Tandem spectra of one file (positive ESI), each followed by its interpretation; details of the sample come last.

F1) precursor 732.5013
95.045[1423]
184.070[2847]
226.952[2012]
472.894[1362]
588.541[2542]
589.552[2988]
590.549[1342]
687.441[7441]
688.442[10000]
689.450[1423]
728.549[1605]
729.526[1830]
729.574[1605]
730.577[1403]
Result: Fragments: 689.450 C40H66O7P+, 687.441 C40H64O7P+. A weak lead: PC O-34:8, C42H70NO7P, [M+H]+. Observed at 818 s.

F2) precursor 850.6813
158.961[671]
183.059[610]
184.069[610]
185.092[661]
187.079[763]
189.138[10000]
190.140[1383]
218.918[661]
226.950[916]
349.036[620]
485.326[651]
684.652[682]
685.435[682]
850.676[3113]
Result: A weak lead: HexCer 42:1;O3, C48H93NO9, [M+Na]+. This ion alone may not settle the call. Observed at 814 s.

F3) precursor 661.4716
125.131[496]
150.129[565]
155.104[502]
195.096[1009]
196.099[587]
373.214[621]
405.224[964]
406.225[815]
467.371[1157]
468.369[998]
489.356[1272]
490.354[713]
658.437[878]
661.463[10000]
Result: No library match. Formula: undetermined. By mass alone: 150.129 C10H16N+, 125.131 C9H17+. Observed at 834 s.

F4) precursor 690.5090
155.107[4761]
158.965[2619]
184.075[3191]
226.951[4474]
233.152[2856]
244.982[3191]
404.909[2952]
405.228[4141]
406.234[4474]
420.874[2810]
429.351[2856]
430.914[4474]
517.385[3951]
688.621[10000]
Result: Fragment formulas: 406.234 C19H37NO6P+, 184.075 C12H10NO+, 155.107 C9H15O2+. Best ion formula, uncertain: C37H73NO8P+. Observed at 860 s.

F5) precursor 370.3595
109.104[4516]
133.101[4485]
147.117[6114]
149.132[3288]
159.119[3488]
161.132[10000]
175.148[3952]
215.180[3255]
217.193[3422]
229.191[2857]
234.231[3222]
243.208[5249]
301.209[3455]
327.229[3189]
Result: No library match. Formula: undetermined. Observed at 742 s.

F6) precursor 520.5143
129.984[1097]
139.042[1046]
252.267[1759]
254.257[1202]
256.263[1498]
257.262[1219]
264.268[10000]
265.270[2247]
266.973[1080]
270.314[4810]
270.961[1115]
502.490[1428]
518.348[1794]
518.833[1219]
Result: Best ion formula, uncertain: C34H66NO2+. Observed at 827 s.

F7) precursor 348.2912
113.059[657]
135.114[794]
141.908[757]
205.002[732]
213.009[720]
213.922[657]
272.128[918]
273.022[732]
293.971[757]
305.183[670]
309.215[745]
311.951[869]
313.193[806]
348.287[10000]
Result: Best ion formula, uncertain: C20H39NNaO2+. This ion alone may not settle the call. Observed at 664 s.

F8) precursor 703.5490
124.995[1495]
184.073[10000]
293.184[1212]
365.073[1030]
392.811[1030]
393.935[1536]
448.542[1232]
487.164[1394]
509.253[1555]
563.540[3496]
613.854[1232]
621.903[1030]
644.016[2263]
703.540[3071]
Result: Ion C38H76N2O7P+, likely [M+H]+ of C38H75N2O7P; structure open. This scan alone may not settle the call. Observed at 679 s.

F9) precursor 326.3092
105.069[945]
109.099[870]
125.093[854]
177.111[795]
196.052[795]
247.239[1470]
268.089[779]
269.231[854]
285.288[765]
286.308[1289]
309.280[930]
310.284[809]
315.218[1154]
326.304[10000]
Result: Fragments: 247.239 C18H31+, 105.069 C8H9+. Best ion formula, uncertain: C20H40NO2+. Observed at 663 s.

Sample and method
Organism: Actinomyces meyeri
Instrument: maXis
Material: biofilm extract
Study: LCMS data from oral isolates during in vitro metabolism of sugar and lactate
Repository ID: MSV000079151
